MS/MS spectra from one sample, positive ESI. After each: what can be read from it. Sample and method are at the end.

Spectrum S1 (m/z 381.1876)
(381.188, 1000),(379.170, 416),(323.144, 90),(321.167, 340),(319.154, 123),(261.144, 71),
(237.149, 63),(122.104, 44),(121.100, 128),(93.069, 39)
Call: Ion C18H30NaO7+, likely [M+Na]+ of C18H30O7; structure open. RT = 3.1 min

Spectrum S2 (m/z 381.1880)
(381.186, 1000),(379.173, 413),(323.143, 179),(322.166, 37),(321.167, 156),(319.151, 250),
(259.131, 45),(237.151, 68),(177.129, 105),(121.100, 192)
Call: Ion C18H30NaO7+, likely [M+Na]+ of C18H30O7; structure open. RT = 3.1 min

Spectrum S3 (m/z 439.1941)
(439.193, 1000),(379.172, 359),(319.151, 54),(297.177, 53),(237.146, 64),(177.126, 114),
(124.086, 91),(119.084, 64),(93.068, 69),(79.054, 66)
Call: Ion C20H32NaO9+, likely [M+Na]+ of C20H32O9; structure open. This scan alone may not settle the call. RT = 3.1 min.
Annotated peaks: 79.054 C6H7+; 93.068 C7H9+; 119.084 C9H11+; 177.126 C12H17O+; 237.146 C14H21O3+; 439.193 C20H32NaO9+ (precursor)

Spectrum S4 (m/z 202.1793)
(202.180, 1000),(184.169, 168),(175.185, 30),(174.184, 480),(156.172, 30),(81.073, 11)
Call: Ion C11H24NO2+, likely [M+H]+ of C11H23NO2; structure open. This scan alone may not settle the call. RT = 3.1 min.
Annotated peaks: 174.184 C10H24NO+ loss of CO; 184.169 C11H22NO+ loss of H2O; 202.180 C11H24NO2+ (precursor)

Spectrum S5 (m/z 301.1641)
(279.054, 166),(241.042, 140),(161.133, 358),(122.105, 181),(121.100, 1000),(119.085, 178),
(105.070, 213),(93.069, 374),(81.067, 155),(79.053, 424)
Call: The ion is C15H25O6+. This scan alone may not settle the call. RT = 3.1 min.
Annotated peaks: 79.053 C6H7+; 93.069 C7H9+; 119.085 C9H11+; 121.100 C9H13+

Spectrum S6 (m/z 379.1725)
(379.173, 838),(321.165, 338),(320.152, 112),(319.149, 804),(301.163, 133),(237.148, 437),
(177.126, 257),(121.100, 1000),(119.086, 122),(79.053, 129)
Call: Neutral losses: C2H4O2 to 319.149. Fragments with one fitting formula: 121.100 C9H13+, 79.053 C6H7+. RT = 3.1 min

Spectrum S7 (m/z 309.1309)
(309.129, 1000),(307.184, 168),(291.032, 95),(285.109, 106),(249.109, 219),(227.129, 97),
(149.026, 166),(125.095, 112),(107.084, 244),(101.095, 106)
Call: Best ion formula, uncertain: C14H22NaO6+. RT = 3.1 min

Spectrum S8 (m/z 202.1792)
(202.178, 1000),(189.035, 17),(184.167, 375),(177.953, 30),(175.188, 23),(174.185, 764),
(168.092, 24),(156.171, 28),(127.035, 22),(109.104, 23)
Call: The ion is C11H24NO2+. This scan alone may not settle the call. RT = 3.1 min

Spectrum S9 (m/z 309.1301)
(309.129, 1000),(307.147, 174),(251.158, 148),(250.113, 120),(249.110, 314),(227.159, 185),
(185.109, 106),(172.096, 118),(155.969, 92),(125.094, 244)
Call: Best ion formula, uncertain: C14H22NaO6+. RT = 3.2 min

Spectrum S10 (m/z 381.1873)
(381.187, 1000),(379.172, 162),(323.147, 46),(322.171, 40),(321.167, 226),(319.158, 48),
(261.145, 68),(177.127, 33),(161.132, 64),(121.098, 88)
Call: Ion C18H30NaO7+, likely [M+Na]+ of C18H30O7; structure open. This scan alone may not settle the call. RT = 3.2 min.
Ranked candidates for C18H30O7 [M+Na]+: 2-[6-(2,4-diacetyloxybutyl)-3-methyloxan-2-yl]ethyl acetate, CC(=O)OCCC(CC1CCC(C)C(CCOC(C)=O)O1)OC(C)=O: 0.14; other: 0.86
Annotated peaks: 161.132 C12H17+; 177.127 C12H17O+; 381.187 C18H30NaO7+ (precursor)

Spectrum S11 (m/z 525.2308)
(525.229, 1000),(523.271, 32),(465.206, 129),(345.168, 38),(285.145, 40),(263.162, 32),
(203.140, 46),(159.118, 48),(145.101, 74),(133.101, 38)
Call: Best ion formula, uncertain: C24H38NaO11+. This scan alone may not settle the call. RT = 3.2 min

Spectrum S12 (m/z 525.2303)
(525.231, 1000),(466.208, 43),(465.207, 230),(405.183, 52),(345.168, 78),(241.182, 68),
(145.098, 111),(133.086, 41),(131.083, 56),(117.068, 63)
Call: Neutral losses: C2H4O2 to 465.207. Fragments with one fitting formula: 133.086 C6H13O3+, 117.068 C9H9+. Often a marker: 133.086 (polyethylene glycol unit); isomers are possible. RT = 3.2 min

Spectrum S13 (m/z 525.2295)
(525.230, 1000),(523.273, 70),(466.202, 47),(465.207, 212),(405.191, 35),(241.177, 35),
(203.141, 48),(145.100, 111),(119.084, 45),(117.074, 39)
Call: Best ion formula, uncertain: C24H38NaO11+. RT = 3.2 min.
Annotated peaks: 119.084 C9H11+; 145.100 C11H13+; 203.141 C14H19O+; 465.207 C22H34NaO9+ loss of C2H4O2; 525.230 C24H38NaO11+ (precursor)

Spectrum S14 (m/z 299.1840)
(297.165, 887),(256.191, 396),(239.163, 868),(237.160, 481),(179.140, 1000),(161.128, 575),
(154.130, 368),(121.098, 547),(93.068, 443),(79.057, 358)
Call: Unknown. RT = 3.2 min

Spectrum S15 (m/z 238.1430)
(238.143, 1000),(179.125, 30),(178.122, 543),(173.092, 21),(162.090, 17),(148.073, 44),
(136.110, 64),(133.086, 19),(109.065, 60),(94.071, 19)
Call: Ion C13H20NO3+, likely [M+H]+ of C13H19NO3; structure open. This scan alone may not settle the call. RT = 3.2 min.
Annotated peaks: 136.110 C9H14N+; 178.122 C11H16NO+ loss of C2H4O2; 238.143 C13H20NO3+ (precursor)

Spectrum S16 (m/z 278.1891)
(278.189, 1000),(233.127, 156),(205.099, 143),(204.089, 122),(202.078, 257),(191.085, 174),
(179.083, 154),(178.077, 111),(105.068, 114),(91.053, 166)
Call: The ion is C20H24N+. RT = 3.2 min

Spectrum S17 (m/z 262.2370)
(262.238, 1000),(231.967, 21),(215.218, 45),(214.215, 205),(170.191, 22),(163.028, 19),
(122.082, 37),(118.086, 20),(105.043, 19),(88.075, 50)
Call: Formula candidates: C14H32NO3+ (34% of fragment height). Fragments with one fitting formula: 118.086 C5H12NO2+, 88.075 C4H10NO+. RT = 3.2 min

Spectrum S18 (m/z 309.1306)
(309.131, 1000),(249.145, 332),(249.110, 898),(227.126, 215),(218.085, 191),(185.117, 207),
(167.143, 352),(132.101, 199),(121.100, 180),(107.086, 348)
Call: Best ion formula, uncertain: C14H22NaO6+. RT = 3.2 min.
Annotated peaks: 107.086 C8H11+; 121.100 C9H13+; 185.117 C10H17O3+; 227.126 C12H19O4+ loss of C2H3NaO2; 249.110 C14H17O4+ loss of H5NaO2; 309.131 C14H22NaO6+ (precursor)

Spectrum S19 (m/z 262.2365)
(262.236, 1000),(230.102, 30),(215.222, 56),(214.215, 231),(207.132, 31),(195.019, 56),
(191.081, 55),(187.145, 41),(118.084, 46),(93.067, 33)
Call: Best ion formula, uncertain: C14H32NO3+. This scan alone may not settle the call. RT = 3.3 min

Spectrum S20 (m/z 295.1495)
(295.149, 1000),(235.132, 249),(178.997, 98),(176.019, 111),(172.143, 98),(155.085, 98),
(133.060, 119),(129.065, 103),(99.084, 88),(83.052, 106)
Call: Best ion formula, uncertain: C14H24NaO5+. This scan alone may not settle the call. RT = 3.3 min

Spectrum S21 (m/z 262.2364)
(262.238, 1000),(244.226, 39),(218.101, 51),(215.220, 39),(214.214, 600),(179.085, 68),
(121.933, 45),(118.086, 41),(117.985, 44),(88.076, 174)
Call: Formula candidates: C14H32NO3+ (35% of fragment height). Assuming C14H32NO3+: main product ions: 244.226 C14H30NO2+, 214.214 C13H28NO+, 118.086 C5H12NO2+. RT = 3.3 min

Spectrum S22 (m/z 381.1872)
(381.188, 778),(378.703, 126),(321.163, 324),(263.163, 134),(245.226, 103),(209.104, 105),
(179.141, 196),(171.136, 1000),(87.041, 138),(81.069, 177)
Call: Ion C18H30NaO7+, likely [M+Na]+ of C18H30O7; structure open. This scan alone may not settle the call. RT = 3.3 min.
Annotated peaks: 81.069 C6H9+; 171.136 C10H19O2+; 179.141 C12H19O+; 263.163 C16H23O3+; 321.163 C16H26NaO5+ loss of C2H4O2; 381.188 C18H30NaO7+ (precursor)

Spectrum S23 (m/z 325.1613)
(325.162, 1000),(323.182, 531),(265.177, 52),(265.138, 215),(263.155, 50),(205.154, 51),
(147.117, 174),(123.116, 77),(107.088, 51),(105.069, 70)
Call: Best ion formula, uncertain: C15H26NaO6+. This scan alone may not settle the call. RT = 3.4 min.
Annotated peaks: 105.069 C8H9+; 123.116 C9H15+; 147.117 C11H15+; 205.154 C12H22NaO+; 265.138 C13H22NaO4+ loss of C2H4O2; 325.162 C15H26NaO6+ (precursor)

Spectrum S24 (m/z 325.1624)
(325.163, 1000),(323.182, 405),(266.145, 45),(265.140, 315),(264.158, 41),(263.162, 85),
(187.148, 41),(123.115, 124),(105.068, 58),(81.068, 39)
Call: Neutral losses: C2H4O2 to 265.140. RT = 3.4 min

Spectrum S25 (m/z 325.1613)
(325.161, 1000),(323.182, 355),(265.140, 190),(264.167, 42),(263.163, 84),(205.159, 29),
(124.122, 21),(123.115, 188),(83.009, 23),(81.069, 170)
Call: Best ion formula, uncertain: C15H26NaO6+. This scan alone may not settle the call. RT = 3.4 min.
Annotated peaks: 81.069 C6H9+; 83.009 C2H4NaO2+; 123.115 C9H15+; 325.161 C15H26NaO6+ (precursor)

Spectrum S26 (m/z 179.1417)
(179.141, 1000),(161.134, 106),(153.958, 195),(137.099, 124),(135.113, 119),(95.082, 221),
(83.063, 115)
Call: Best ion formula, uncertain: C12H19O+. May be an in-source fragment. RT = 3.4 min

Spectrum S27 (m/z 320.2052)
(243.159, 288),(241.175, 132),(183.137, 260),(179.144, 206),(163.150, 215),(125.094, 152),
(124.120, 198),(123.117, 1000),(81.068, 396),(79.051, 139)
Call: Best ion formula, uncertain: C15H30NO6+. This scan alone may not settle the call. RT = 3.4 min

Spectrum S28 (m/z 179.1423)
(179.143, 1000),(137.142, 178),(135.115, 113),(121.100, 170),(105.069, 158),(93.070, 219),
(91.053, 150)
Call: Ion C12H19O+, likely [M+H]+ of C12H18O; structure open. RT = 3.4 min.
Ranked candidates for C12H18O [M+H]+: 7-Methyl-octahydro-1,4-methano-naphthalen-6-one, CC1CC2C3CCC(C3)C2CC1=O: 0.20; 1-(3,5,5-trimethylcyclohex-2-en-1-ylidene)propan-2-one, CC(=O)C=C1C=C(C)CC(C)(C)C1: 0.07; 5-methyl-4-(3-methylbut-2-enyl)cyclohex-2-en-1-one, CC(C)=CCC1C=CC(=O)CC1C: 0.04; other: 0.69
Annotated peaks: 91.053 C7H7+ loss of C5H12O; 93.070 C7H9+ loss of C5H10O; 105.069 C8H9+ loss of C4H10O; 121.100 C9H13+ loss of C3H6O; 179.143 C12H19O+ (precursor)

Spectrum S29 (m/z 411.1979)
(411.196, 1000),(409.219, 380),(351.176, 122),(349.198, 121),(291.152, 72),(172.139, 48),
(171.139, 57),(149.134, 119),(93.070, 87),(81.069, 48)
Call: Ion C19H32NaO8+, likely [M+Na]+ of C19H32O8; structure open. RT = 3.4 min

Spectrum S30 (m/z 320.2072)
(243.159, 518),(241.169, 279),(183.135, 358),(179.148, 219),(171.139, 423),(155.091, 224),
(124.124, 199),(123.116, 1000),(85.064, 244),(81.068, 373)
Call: Best ion formula, uncertain: C15H30NO6+. This scan alone may not settle the call. RT = 3.4 min

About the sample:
Organism or sample type: Homo sapiens
Instrument: maXis
Preparation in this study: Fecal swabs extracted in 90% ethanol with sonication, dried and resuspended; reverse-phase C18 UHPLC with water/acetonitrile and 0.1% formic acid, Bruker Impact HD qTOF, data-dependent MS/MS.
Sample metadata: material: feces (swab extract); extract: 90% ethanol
Study: AMG 500 09202016
Tags: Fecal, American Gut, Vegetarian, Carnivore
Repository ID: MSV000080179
